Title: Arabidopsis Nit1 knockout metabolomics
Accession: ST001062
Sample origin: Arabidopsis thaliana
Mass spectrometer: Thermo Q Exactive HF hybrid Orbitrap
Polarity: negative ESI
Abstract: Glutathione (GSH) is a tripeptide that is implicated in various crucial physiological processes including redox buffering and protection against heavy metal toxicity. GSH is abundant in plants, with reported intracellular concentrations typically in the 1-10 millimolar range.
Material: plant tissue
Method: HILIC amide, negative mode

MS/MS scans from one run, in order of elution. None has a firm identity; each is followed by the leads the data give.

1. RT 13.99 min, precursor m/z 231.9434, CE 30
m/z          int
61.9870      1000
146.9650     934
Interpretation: Reads as inorganic or metal-containing ion.

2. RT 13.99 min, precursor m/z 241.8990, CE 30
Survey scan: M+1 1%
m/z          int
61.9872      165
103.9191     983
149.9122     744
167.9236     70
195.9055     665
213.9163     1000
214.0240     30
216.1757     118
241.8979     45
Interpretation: Reads as inorganic or metal-containing ion.

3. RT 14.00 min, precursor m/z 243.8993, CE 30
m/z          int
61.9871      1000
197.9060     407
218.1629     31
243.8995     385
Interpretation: Reads as inorganic or metal-containing ion. A better scan would help confirm this.

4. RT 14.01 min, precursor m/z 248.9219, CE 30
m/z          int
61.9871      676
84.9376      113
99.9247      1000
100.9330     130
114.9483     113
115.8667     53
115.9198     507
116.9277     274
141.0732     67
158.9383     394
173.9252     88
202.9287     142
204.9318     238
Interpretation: Reads as inorganic or metal-containing ion.

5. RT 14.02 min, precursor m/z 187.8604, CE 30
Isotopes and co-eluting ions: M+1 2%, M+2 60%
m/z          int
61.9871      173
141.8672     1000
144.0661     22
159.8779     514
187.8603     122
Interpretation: Reads as inorganic or metal-containing ion.

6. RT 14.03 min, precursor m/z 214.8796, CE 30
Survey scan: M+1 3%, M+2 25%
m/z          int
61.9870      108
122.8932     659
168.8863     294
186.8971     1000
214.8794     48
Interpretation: Reads as inorganic or metal-containing ion.

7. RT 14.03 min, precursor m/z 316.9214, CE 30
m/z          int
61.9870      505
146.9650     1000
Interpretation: Probably not a sample metabolite as such: salt cluster ion, N4O12Na3-. A better scan would help confirm this.

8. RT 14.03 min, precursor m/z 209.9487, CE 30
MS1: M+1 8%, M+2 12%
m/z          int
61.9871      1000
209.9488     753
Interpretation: Reads as inorganic or metal-containing ion.

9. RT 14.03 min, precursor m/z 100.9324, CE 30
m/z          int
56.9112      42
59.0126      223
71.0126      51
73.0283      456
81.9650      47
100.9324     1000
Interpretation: Unknown. The spectrum may be mixed.

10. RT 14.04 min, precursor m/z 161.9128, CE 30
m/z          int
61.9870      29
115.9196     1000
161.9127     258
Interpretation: Reads as inorganic or metal-containing ion. A better scan would help confirm this.

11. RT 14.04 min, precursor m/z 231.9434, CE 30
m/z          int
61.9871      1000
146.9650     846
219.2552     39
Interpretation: Reads as inorganic or metal-containing ion.

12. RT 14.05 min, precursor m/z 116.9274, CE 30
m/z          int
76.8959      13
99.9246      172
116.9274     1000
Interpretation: Reads as inorganic or metal-containing ion. A better scan would help confirm this.

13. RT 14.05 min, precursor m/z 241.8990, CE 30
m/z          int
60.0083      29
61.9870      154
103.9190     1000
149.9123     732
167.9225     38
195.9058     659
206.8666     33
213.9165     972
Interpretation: Reads as inorganic or metal-containing ion.

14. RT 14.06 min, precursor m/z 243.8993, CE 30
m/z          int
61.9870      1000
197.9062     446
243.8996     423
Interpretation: Reads as inorganic or metal-containing ion. A better scan would help confirm this.

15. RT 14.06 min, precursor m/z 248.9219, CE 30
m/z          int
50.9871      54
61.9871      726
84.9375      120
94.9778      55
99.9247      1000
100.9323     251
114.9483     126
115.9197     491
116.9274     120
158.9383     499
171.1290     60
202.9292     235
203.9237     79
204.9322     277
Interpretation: Reads as inorganic or metal-containing ion.
